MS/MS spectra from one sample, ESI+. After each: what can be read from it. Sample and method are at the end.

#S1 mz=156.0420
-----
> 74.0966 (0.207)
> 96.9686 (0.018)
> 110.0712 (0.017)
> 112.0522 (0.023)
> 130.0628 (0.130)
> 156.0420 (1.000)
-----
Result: Reads as inorganic or metal-containing ion. A better scan would help confirm this. Estimated probability 0.78. It comes off at 15 s.

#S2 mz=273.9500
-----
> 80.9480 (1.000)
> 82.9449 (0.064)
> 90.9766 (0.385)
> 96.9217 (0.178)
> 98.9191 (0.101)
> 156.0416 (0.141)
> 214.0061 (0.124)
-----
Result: Reads as inorganic or metal-containing ion. Estimated probability 0.80. It comes off at 14 s.

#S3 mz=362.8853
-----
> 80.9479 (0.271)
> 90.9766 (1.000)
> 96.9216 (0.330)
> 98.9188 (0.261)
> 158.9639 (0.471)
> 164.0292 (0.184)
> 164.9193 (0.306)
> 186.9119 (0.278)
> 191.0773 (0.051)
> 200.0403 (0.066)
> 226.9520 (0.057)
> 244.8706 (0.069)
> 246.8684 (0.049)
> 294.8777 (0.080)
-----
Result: Reads as inorganic or metal-containing ion. Estimated probability 0.80. It comes off at 14 s.

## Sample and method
Organism or sample type: Rattus norvegicus
Mass spectrometer: Q Exactive
Preparation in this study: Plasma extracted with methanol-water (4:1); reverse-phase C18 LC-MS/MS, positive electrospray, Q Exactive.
Strain: Sprague-Dawley
Light cycle: normal light-dark
Time: day 60
Treatment: prebiotic diet
Extract: methanol-water (4:1)
Latitude and longitude as deposited: 40.10 N, 102.50 W
Method: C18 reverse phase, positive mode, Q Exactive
Material: blood plasma
Study: ONR Primary - Rat - plasma
Tags: GNPS, ONR, sleep, metabolomics
MassIVE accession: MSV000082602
